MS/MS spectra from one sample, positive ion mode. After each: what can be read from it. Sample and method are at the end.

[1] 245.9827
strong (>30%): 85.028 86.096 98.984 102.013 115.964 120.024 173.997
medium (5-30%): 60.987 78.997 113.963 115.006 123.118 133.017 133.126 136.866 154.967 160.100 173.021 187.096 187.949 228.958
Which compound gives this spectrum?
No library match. No formula scored well. Elutes at 2.1 min.

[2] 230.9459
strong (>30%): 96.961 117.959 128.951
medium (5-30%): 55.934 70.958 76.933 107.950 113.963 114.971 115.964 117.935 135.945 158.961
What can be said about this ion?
Reads as inorganic or metal-containing ion. (p = 0.80). Elutes at 3.0 min.

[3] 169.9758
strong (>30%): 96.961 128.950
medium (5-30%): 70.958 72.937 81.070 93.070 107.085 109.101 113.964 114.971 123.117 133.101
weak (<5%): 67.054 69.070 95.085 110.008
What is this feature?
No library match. No formula scored well. Elutes at 2.2 min.

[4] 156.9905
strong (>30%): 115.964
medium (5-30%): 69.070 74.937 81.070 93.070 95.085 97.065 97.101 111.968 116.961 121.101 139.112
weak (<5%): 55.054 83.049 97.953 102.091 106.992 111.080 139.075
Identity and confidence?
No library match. No formula scored well. Neutral losses: CH3NO to 111.968. Elutes at 2.4 min.

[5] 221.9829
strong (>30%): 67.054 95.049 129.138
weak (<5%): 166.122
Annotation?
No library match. No formula scored well. Elutes at 2.1 min.

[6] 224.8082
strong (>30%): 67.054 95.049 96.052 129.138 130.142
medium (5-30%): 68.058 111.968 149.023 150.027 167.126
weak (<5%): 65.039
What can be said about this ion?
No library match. No formula scored well. Elutes at 2.3 min.

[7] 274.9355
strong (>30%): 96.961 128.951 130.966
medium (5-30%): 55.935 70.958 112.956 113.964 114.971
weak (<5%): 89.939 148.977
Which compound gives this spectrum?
Reads as inorganic or metal-containing ion. (p = 0.80). Elutes at 2.1 min.

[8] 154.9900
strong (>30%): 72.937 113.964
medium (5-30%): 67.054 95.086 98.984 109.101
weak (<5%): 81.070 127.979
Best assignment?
Reads as inorganic or metal-containing ion. (p = 0.80). Elutes at 2.2 min.

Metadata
The study covers: Aspergillaceae sp., Meruliaceae sp.
Instrument: Q Exactive Plus
Study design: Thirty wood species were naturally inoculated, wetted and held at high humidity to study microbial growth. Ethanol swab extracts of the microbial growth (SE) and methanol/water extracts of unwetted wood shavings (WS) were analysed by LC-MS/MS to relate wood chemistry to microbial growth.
Method: reverse phase LC-MS/MS, Q Exactive Plus
Material: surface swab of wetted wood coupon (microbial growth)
Extract: ethanol swab extract
Study: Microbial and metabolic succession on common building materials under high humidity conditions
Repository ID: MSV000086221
